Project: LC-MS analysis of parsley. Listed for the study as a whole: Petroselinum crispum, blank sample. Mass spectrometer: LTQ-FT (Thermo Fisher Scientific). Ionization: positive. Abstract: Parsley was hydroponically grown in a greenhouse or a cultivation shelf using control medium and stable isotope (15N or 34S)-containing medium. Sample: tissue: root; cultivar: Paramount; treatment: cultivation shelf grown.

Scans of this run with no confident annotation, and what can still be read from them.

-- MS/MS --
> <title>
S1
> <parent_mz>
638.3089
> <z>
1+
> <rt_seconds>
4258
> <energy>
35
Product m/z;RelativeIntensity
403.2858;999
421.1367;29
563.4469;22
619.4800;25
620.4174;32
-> Candidate ion formulas, none certain: C32H49NO10P+, score 0.57. The first would be C32H48NO10P as [M+H]+. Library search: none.

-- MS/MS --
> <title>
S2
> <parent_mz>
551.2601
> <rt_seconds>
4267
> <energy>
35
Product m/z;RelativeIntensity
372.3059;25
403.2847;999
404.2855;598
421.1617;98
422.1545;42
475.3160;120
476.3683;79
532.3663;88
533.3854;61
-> Candidate ion formulas, none certain: C28H43N2O5S2+, score 0.09. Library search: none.

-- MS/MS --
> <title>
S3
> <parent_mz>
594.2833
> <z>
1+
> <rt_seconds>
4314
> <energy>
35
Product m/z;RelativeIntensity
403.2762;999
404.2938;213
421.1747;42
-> Candidate ion formulas, none certain: C30H45NO9P+, score 0.29. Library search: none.

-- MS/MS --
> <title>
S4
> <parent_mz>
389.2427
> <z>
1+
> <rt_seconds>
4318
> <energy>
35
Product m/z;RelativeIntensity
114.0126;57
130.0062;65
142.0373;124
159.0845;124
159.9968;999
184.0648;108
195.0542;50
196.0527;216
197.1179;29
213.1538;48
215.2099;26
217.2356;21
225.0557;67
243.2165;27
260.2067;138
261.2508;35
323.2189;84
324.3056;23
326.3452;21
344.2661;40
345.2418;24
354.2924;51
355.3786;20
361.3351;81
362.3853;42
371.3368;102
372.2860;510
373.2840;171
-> Ion formula probably C22H33N2O4+. This ion alone may not settle the call. Some main peaks are unassigned, so the spectrum may be mixed.

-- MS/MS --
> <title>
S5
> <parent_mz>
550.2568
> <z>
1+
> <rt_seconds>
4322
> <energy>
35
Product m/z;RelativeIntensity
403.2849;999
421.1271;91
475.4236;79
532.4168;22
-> Candidate ion formulas, none certain: C28H41NO8P+, score 0.25. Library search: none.

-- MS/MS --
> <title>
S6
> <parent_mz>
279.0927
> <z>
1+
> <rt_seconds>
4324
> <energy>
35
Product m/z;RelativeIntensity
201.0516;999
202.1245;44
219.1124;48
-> Ion formula probably C18H16OP+. Some main peaks are unassigned, so the spectrum may be mixed.

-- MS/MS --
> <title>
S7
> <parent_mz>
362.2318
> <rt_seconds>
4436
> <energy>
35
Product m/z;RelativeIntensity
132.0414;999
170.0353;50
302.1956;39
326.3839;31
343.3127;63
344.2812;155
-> Candidate ion formulas, none certain: C21H32NO4+, score 0.42. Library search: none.

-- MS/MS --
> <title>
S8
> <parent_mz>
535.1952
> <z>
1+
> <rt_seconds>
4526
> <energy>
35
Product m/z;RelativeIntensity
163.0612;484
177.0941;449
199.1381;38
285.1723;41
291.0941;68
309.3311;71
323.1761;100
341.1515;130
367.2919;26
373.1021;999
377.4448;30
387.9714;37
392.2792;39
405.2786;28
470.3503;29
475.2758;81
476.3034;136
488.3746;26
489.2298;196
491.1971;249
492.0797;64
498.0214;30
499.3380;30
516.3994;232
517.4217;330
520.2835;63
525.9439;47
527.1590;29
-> Candidate ion formulas, none certain: C29H29F2N4O2S+, score 0.18. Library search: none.

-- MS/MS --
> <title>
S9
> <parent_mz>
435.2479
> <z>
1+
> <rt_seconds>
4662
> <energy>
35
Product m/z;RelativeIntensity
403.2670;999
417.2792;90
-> Candidate ion formulas, none certain: C19H41NaO7P+, score 0.42. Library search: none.

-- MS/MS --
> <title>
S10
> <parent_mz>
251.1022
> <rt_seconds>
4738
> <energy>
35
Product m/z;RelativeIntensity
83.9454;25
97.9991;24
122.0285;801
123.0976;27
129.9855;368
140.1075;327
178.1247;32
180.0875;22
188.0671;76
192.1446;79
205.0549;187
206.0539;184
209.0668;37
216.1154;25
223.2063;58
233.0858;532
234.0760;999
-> Precursor loses NH3 to 234.0760. By mass alone: 140.1075 C8H14NO+. Formula: undetermined. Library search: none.

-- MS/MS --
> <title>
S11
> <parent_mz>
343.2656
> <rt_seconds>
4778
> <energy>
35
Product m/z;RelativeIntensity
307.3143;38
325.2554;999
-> Precursor loses H2O to 325.2554. Candidate ion formulas, none certain: C20H39O2S+, score 0.35. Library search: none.

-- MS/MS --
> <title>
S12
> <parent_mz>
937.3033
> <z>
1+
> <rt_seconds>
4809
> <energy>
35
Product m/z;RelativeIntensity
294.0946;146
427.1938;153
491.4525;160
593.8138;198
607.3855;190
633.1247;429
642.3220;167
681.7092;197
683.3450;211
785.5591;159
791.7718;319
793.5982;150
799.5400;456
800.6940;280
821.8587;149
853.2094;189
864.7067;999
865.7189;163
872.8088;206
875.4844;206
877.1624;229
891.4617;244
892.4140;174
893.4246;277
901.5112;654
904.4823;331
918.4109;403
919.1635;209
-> Ion formula probably C36H57O28+. Some main peaks are unassigned, so the spectrum may be mixed.

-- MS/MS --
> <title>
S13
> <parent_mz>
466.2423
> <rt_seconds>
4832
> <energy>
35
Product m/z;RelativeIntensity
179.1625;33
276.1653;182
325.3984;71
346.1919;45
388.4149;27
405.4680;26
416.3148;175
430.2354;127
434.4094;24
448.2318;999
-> Precursor loses H2O to 448.2318. Formula: undetermined. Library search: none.

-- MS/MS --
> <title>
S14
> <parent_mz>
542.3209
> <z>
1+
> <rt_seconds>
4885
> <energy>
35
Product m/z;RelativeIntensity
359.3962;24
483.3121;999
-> A weak lead: LPC 18:2, C26H50NO7P, [M+Na]+. This ion alone may not settle the call.
Annotated peaks: 483.3121: C26H46NO5P+•

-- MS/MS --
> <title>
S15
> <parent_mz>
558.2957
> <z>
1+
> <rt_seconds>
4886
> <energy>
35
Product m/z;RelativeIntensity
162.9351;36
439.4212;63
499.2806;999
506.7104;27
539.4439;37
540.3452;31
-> A weak lead: LPC 18:2, C26H50NO7P, [M+K]+. This ion alone may not settle the call.

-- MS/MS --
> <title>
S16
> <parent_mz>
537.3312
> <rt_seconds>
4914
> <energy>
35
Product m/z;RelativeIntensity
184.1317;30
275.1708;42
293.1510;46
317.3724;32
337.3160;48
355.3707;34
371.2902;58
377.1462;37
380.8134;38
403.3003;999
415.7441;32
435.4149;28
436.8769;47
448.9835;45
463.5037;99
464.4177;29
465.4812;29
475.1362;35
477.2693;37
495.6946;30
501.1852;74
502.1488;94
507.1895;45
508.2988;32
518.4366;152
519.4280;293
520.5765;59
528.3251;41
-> Candidate ion formulas, none certain: C24H49N4O7S+, score 0.23. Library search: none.

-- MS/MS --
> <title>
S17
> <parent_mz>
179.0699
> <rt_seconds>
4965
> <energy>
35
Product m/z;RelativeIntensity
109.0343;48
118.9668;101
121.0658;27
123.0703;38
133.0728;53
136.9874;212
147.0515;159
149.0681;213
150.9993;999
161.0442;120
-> Ion formula probably C10H11O3+. A better scan would help confirm this. Some main peaks are unassigned, so the spectrum may be mixed. The spectrum may be mixed.

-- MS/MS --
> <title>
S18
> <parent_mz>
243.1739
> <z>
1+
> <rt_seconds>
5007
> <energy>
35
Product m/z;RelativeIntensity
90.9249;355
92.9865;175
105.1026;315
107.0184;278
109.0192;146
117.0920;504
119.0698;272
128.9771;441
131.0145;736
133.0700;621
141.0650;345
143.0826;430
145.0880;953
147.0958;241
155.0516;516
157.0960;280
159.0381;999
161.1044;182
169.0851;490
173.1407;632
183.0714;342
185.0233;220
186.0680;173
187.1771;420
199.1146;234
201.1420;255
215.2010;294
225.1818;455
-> Formula: undetermined. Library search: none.

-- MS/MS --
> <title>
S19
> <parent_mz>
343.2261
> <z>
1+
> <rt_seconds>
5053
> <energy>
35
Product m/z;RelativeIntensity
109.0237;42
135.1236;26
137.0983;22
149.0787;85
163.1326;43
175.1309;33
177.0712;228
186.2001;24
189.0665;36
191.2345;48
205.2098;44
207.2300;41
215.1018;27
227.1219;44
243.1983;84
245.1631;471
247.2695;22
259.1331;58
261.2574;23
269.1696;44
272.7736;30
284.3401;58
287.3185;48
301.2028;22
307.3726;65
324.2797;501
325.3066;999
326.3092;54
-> Ion formula probably C22H31O3+. A better scan would help confirm this. Some main peaks are unassigned, so the spectrum may be mixed.
